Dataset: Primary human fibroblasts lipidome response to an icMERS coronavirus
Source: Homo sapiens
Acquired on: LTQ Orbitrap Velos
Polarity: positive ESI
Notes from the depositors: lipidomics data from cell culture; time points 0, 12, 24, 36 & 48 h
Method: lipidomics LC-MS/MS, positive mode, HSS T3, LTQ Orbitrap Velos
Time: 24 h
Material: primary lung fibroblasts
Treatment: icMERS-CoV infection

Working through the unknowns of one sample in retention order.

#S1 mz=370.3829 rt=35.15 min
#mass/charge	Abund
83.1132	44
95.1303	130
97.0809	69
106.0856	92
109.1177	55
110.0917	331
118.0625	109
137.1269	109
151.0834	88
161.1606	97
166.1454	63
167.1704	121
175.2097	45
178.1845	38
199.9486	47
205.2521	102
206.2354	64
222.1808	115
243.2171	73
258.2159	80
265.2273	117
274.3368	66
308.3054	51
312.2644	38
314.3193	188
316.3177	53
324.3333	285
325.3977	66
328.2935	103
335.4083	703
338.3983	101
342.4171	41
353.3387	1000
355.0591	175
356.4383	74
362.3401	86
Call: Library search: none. No confident formula. Neutral losses: C4H8 to 314.3193. By mass alone: 106.0856 C4H12NO2+.

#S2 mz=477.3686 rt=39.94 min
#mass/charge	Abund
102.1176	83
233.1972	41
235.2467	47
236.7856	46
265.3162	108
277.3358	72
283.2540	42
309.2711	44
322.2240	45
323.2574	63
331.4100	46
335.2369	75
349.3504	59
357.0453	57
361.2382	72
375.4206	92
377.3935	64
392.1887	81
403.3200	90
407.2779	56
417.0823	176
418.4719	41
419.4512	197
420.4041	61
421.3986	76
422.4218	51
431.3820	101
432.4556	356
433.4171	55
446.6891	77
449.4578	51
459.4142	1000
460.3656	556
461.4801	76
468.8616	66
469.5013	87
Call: Tentative composition C28H49N2O4+. Another ion of the same compound would help confirm this. Some main peaks are unassigned, so the spectrum may be mixed.

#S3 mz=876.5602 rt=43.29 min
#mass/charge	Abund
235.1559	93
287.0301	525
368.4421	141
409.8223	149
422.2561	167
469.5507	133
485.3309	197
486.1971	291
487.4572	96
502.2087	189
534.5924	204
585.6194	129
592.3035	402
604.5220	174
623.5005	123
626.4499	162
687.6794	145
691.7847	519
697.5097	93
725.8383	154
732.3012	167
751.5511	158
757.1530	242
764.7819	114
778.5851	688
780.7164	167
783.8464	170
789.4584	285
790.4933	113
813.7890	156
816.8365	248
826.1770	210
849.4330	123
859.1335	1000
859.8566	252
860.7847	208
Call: Tentative composition C45H83NO13P+. Some main peaks are unassigned, so the spectrum may be mixed.

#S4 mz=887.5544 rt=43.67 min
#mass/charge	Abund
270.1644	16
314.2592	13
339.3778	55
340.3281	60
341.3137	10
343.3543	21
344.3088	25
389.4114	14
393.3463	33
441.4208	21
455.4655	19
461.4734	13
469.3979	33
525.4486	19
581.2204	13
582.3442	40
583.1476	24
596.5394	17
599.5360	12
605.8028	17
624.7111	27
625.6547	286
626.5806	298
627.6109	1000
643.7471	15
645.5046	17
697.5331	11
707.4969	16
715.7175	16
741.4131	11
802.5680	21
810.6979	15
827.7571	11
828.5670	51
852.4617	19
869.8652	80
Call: Tentative composition C47H82O13P+. The selected precursor is its M+2 isotope peak.

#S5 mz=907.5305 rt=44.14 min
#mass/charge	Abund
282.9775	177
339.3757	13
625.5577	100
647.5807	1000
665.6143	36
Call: Ion formula C47H81NaO13P+; adduct and structure open. This scan alone may not settle the call.

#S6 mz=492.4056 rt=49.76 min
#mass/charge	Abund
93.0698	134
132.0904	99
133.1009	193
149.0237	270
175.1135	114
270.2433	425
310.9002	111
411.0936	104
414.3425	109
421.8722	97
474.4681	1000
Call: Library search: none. No confident formula. By mass alone: 133.1009 C10H13+, 93.0698 C7H9+.

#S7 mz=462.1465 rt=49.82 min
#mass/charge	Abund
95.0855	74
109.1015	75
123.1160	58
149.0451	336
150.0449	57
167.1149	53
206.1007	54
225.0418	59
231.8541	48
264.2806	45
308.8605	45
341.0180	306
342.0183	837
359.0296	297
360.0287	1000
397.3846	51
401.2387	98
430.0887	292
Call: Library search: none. No confident formula. By mass alone: 109.1015 C8H13+, 95.0855 C7H11+.

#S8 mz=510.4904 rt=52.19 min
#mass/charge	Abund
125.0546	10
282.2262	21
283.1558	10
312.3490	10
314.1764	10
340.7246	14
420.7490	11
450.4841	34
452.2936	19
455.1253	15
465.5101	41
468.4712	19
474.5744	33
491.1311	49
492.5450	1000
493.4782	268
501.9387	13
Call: Tentative composition C32H64NO3+. This scan alone may not settle the call. Some main peaks are unassigned, so the spectrum may be mixed.

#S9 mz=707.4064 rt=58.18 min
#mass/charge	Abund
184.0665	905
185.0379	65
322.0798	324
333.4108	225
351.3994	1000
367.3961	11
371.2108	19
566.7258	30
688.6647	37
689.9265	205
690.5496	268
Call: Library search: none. Ranked ion formulas (unconfirmed): C45H59N2OS2+ 0.38.

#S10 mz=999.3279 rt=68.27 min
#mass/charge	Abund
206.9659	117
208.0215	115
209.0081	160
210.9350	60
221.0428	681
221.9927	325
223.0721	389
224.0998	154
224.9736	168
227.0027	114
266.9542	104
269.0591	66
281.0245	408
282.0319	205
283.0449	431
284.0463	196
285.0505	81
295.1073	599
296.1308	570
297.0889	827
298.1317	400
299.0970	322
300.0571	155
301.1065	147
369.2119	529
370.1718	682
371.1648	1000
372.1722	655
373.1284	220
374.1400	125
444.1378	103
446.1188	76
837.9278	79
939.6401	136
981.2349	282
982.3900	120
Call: Likely siloxane background ion. This scan alone may not settle the call.

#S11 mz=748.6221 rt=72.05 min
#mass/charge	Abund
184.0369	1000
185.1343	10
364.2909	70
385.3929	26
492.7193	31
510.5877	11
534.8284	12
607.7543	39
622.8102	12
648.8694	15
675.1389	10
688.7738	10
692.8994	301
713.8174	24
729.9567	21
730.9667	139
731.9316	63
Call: Tentative composition C42H87NO7P+.
Assigned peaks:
  184.0369 C4H11NO5P+

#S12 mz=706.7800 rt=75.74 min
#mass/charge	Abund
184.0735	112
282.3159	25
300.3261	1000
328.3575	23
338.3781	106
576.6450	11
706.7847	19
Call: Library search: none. Ranked ion formulas (unconfirmed): C48H100NO+ 0.78. Under C48H100NO+: fragments: 338.3781 C23H48N+, 300.3261 C19H42NO+.

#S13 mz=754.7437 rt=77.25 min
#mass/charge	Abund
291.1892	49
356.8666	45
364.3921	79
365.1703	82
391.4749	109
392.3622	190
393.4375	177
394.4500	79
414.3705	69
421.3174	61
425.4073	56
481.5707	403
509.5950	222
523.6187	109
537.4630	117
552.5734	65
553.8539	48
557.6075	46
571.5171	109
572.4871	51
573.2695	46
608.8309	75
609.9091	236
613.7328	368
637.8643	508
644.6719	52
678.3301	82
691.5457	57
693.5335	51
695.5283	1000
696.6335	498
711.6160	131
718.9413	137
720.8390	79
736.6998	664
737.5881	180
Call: Tentative composition C51H96NO2+. Some main peaks are unassigned, so the spectrum may be mixed.

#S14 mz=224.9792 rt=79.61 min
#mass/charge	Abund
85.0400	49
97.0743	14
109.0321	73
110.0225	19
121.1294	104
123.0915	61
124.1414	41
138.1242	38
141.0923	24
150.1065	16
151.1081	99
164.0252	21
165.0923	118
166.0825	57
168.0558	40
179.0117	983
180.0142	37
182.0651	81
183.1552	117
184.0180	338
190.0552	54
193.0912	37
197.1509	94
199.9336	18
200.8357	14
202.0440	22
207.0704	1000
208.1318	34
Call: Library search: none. No confident formula.

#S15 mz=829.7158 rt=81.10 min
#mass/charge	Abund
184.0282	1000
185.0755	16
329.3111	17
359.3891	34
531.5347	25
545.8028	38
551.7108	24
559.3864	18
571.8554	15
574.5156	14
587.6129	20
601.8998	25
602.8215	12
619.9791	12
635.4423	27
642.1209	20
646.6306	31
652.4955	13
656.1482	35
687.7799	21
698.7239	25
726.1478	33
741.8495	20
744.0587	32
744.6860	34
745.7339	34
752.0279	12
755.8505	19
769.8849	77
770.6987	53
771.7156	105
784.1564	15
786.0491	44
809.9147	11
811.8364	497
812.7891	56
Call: A weak lead: SM 43:1;O2, C48H97N2O6P, [M+H]+.
Assigned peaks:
  184.0282 C8H9O3P+•

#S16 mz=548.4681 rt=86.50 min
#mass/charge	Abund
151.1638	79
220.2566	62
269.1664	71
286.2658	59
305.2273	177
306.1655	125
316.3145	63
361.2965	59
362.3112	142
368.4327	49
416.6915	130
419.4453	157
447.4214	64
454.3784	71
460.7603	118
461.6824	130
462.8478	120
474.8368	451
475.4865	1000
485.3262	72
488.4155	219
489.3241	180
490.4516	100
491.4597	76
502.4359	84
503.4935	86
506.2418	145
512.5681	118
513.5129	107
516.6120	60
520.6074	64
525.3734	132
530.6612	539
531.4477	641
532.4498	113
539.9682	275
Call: Tentative composition C34H62NO4+. Some main peaks are unassigned, so the spectrum may be mixed.

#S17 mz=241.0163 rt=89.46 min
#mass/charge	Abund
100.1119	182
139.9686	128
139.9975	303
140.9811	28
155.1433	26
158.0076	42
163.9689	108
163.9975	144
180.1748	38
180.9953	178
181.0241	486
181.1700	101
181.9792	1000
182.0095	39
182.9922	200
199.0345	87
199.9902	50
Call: Likely calcium adduct ion: CaC4H13N2O5S+.

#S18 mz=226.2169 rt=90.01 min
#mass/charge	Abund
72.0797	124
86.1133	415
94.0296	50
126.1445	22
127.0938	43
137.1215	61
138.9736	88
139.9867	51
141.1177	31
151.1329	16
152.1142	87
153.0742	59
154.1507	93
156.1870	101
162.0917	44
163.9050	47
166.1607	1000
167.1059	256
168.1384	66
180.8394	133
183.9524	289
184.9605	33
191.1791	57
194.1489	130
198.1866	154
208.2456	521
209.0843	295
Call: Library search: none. No confident formula. Neutral losses: C2H4 to 198.1866. By mass alone: 168.1384 C10H18NO+.
